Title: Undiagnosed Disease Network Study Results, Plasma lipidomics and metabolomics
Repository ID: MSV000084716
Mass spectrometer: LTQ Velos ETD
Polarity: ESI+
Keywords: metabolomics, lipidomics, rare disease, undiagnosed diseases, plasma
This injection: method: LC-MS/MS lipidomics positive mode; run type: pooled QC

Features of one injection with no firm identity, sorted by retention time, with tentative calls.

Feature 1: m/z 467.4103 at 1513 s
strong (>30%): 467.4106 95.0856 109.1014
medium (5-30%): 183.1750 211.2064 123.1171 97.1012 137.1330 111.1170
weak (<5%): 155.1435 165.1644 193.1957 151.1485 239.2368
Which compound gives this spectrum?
Best ion formula, uncertain: C29H55O4+. Likely class: Glycerolipids. (p = 0.66).
Annotated peaks: 467.4106 C29H55O4+ precursor; 211.2064 C14H27O+; 193.1957 C14H25+; 183.1750 C12H23O+; 165.1644 C12H21+; 155.1435 C10H19O+; 137.1330 C10H17+; 123.1171 C9H15+; 111.1170 C8H15+; 109.1014 C8H13+; 97.1012 C7H13+; 95.0856 C7H11+

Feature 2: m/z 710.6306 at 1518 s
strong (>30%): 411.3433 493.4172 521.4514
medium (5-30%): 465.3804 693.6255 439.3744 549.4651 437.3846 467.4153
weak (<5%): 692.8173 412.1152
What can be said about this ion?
The ion is C43H84NO6+. A better scan would help confirm this.

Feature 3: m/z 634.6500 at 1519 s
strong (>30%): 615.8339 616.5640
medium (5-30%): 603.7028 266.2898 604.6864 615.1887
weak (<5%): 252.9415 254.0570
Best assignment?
The ion is C42H84NO2+. A better scan would help confirm this. Some main peaks are unassigned, so the spectrum may be mixed.

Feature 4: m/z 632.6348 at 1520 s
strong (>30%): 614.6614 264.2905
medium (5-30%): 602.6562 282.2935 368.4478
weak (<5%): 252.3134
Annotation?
Best ion formula, uncertain: C42H82NO2+. A better scan would help confirm this. Some main peaks are unassigned, so the spectrum may be mixed.

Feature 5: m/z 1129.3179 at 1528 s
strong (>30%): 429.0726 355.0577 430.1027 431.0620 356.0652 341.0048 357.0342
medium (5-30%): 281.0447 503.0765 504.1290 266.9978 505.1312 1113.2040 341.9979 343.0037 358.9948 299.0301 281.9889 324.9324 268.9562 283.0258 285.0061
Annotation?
Likely siloxane background ion. A better scan would help confirm this. (p = 0.93)

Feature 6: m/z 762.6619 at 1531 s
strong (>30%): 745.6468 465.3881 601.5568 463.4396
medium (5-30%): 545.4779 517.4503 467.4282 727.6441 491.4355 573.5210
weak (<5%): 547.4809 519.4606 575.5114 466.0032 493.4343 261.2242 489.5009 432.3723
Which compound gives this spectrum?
Best ion formula, uncertain: C47H88NO6+.

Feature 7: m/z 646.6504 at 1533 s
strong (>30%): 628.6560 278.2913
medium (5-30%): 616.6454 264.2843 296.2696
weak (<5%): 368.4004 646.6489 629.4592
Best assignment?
Best ion formula, uncertain: C43H84NO2+. A better scan would help confirm this. Some main peaks are unassigned, so the spectrum may be mixed.

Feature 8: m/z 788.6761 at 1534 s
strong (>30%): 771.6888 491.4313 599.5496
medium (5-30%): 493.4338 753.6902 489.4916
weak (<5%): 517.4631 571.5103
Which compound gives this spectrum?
Best ion formula, uncertain: C49H90NO6+. A better scan would help confirm this. Some main peaks are unassigned, so the spectrum may be mixed.

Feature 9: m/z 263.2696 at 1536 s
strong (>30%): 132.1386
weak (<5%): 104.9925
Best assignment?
Best ion formula, uncertain: C14H35N2O2+. (p = 0.74).
Annotated peaks: 132.1386 C7H18NO+

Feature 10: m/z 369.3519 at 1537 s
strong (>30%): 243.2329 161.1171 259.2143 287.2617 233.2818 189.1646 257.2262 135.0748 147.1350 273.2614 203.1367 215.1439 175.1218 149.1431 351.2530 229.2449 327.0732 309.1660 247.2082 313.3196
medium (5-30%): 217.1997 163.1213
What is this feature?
The ion is C27H45+. A better scan would help confirm this.

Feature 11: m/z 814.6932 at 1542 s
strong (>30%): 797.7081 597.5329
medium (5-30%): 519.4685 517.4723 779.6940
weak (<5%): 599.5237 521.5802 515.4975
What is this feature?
The ion is C51H92NO6+. A better scan would help confirm this. Some main peaks are unassigned, so the spectrum may be mixed.

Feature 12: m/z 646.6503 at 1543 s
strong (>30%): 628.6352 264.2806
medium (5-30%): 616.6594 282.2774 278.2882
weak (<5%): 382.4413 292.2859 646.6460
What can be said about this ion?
Best ion formula, uncertain: C43H84NO2+. A better scan would help confirm this.

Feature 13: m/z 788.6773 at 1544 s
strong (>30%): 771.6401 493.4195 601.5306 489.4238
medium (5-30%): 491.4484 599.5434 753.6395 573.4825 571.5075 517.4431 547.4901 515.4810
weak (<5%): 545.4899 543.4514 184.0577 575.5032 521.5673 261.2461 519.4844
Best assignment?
The ion is C49H90NO6+.

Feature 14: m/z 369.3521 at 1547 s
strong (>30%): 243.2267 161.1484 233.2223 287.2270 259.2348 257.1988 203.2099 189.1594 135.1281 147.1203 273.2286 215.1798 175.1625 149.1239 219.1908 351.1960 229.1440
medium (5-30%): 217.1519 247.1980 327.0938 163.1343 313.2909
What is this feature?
Best ion formula, uncertain: C27H45+. A better scan would help confirm this. Some main peaks are unassigned, so the spectrum may be mixed.

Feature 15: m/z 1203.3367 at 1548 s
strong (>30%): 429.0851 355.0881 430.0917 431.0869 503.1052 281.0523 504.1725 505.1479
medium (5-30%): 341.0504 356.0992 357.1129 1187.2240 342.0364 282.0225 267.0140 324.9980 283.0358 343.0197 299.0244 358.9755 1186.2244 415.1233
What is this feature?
Likely siloxane background ion. A better scan would help confirm this. (p = 0.93)

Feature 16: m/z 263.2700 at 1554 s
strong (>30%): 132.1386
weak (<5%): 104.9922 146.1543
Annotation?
Best ion formula, uncertain: C14H35N2O2+. (p = 0.74).
Annotated peaks: 132.1386 C7H18NO+

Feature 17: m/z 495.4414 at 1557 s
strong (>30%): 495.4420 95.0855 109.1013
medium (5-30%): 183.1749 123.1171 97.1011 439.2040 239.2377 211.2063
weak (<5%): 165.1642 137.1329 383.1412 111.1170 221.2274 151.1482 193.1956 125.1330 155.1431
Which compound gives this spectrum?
Best ion formula, uncertain: C31H59O4+.
Annotated peaks: 495.4420 C31H59O4+ precursor; 239.2377 C16H31O+; 221.2274 C16H29+; 211.2063 C14H27O+; 183.1749 C12H23O+; 165.1642 C12H21+; 151.1482 C11H19+; 137.1329 C10H17+; 123.1171 C9H15+; 111.1170 C8H15+; 109.1013 C8H13+; 97.1011 C7H13+; 95.0855 C7H11+

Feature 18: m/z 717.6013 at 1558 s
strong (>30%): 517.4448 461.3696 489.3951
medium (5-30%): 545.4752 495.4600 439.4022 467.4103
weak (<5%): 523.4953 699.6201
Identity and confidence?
The ion is C43H82NaO6+. A better scan would help confirm this.

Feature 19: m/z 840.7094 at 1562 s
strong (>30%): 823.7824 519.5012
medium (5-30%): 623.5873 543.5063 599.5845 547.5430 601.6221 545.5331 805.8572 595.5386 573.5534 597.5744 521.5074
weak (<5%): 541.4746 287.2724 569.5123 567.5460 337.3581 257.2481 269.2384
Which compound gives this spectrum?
The ion is C53H94NO6+. A better scan would help confirm this.

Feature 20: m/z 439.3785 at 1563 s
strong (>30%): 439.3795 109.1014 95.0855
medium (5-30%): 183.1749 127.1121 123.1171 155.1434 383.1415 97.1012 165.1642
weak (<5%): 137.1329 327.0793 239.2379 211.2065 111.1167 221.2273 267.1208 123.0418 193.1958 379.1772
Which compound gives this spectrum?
Best ion formula, uncertain: C27H51O4+. Likely class: Glycerolipids. (p = 0.80).
Annotated peaks: 439.3795 C27H51O4+ precursor; 239.2379 C16H31O+; 211.2065 C14H27O+; 183.1749 C12H23O+; 165.1642 C12H21+; 155.1434 C10H19O+; 137.1329 C10H17+; 127.1121 C8H15O+; 123.1171 C9H15+; 111.1167 C8H15+; 109.1014 C8H13+; 97.1012 C7H13+; 95.0855 C7H11+

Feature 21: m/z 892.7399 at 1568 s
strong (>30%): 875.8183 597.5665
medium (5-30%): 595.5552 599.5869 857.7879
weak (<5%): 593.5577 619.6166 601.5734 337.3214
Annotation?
Best ion formula, uncertain: C57H98NO6+. A better scan would help confirm this. Some main peaks are unassigned, so the spectrum may be mixed.

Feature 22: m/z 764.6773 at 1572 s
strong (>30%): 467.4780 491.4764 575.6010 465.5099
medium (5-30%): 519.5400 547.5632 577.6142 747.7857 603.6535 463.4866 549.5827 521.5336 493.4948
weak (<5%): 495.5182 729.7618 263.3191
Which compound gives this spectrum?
The ion is C47H90NO6+. A better scan would help confirm this.
